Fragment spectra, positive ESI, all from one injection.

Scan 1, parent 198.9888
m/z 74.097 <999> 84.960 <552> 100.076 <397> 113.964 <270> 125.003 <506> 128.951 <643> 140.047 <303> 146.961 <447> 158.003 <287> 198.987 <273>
Probably not a sample metabolite as such: calcium adduct ion, CaC4H8O5Na+. (p = 0.62). Retention 0.3 min.

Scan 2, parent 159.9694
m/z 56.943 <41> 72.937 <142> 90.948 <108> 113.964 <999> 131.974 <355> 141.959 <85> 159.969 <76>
Reads as inorganic or metal-containing ion. (p = 0.80). Retention 0.3 min.

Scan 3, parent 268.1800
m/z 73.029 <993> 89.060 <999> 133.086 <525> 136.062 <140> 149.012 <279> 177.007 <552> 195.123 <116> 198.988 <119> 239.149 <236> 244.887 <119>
By mass alone: 89.060 C4H9O2+. Commonly read as 89.060 (polyethylene glycol unit), though other structures fit. Retention 1.4 min.

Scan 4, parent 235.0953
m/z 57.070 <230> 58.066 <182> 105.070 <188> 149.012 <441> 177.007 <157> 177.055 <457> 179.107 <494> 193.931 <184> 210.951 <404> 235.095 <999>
Ion formula probably C11H16NaO4+. A better scan would help confirm this. Retention 1.5 min.

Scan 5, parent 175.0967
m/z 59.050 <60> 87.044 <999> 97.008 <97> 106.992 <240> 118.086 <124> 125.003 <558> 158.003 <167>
C8H15O4+; most likely C8H14O4 as [M+H]+. No structure assigned. Much of the strong signal is not assigned to this ion. Retention 1.9 min.

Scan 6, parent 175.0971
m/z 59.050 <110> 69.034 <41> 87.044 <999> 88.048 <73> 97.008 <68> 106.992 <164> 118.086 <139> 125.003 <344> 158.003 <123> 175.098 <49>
C8H15O4+; most likely C8H14O4 as [M+H]+. No structure assigned. (p = 0.81). Retention 2.3 min.
Peak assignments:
  59.050: C3H7O+
  69.034: C4H5O+
  87.044: C4H7O2+
  175.098: precursor
Ranked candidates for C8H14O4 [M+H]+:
  Fructone, CCOC(=O)CC1(C)OCCO1, p=0.33
  not listed, p=0.67

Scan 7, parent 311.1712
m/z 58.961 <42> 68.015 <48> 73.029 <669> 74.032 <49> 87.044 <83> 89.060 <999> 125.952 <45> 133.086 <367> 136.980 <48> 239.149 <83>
[M+H]+ of C13H26O8; a weak lead is O=COCCOCCOCCOCCOCCOCCO or something close to it. Class: Carboxylic acids and derivatives. (p = 0.52). Retention 2.3 min.
Peak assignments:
  73.029: C3H5O2+
  87.044: C4H7O2+
  89.060: C4H9O2+
  133.086: C6H13O3+
  239.149: C10H23O6+
Ranked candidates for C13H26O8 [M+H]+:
  O=COCCOCCOCCOCCOCCOCCO, p=0.41
  O=C(O)CCOCCOCCOCCOCCOCCO, p=0.03
  not listed, p=0.56

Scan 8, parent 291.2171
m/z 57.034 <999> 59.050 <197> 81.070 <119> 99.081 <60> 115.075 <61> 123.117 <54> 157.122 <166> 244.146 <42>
[M+H]+ of C15H30O5; a weak lead is C=CCOCC(C)OCC(C)OCC(C)OCC(C)O or something close to it. (p = 0.51). Retention 3.0 min.
Peak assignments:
  57.034: C3H5O+
  59.050: C3H7O+
  81.070: C6H9+
  99.081: C6H11O+
  115.075: C6H11O2+
  123.117: C9H15+
  157.122: C9H17O2+
Ranked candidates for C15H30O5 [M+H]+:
  C=CCOCC(C)OCC(C)OCC(C)OCC(C)O, p=0.40
  2-[2-[2-(2-prop-2-enoxypropoxy)propoxy]propoxy]propan-1-ol, C=CCOC(C)COC(C)COC(C)COC(C)CO, p=0.18
  not listed, p=0.42

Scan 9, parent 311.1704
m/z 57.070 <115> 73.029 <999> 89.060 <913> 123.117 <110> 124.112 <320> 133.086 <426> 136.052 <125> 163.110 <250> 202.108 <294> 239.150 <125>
[M+H]+ of C13H26O8; best candidate, uncertain: O=COCCOCCOCCOCCOCCOCCO. (p = 0.65). Retention 3.3 min.
Peak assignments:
  57.070: C4H9+
  73.029: C3H5O2+
  89.060: C4H9O2+
  123.117: C9H15+
  133.086: C6H13O3+
  136.052: C8H8O2+•
  239.150: C10H23O6+
Ranked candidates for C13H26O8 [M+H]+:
  O=COCCOCCOCCOCCOCCOCCO, p=0.65
  not listed, p=0.35

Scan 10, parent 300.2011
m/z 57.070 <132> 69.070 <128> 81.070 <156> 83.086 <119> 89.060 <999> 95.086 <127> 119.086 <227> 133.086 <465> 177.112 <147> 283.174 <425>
[M+NH4]+ of C12H26O7; best candidate, uncertain: Hexaethylene glycol, OCCOCCOCCOCCOCCOCCO. A better scan would help confirm this. (p = 0.65). Retention 3.9 min.
Peak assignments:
  57.070: C4H9+
  69.070: C5H9+
  81.070: C6H9+
  83.086: C6H11+
  89.060: C4H9O2+
  95.086: C7H11+
  119.086: C9H11+
  133.086: C6H13O3+
  283.174: C12H27O7+
Ranked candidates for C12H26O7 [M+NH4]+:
  Hexaethylene glycol, OCCOCCOCCOCCOCCOCCO, p=0.65
  not listed, p=0.35

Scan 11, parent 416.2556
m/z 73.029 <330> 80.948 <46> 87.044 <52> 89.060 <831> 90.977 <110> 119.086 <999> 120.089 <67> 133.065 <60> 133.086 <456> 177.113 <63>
By mass alone: 119.086 C9H11+, 89.060 C4H9O2+, 87.044 C4H7O2+, 73.029 C3H5O2+. Commonly read as 89.060 (polyethylene glycol unit), though other structures fit. Formula candidates: C21H39NO5P+, score 0.22. Retention 3.9 min.

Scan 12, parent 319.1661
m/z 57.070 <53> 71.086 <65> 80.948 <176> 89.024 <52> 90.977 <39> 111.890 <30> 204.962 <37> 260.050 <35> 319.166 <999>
By mass alone: 89.024 C3H5O3+, 71.086 C5H11+, 57.070 C4H9+. Retention 4.5 min.

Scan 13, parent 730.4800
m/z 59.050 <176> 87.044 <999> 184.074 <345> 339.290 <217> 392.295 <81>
By mass alone: 87.044 C4H7O2+, 59.050 C3H7O+. Retention 4.5 min.

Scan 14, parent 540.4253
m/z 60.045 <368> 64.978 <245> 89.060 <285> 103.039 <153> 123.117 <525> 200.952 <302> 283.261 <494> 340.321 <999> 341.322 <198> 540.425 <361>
Ion formula probably C31H58NO6+. (p = 0.73). Retention 4.6 min.
Peak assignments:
  60.045: C2H6NO+
  103.039: C4H7O3+
  123.117: C9H15+
  340.321: C21H42NO2+
  540.425: precursor

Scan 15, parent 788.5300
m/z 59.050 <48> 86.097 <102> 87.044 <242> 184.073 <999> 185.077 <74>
By mass alone: 87.044 C4H7O2+, 86.097 C5H12N+. Retention 4.7 min.

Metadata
MS platform: Q Exactive
Run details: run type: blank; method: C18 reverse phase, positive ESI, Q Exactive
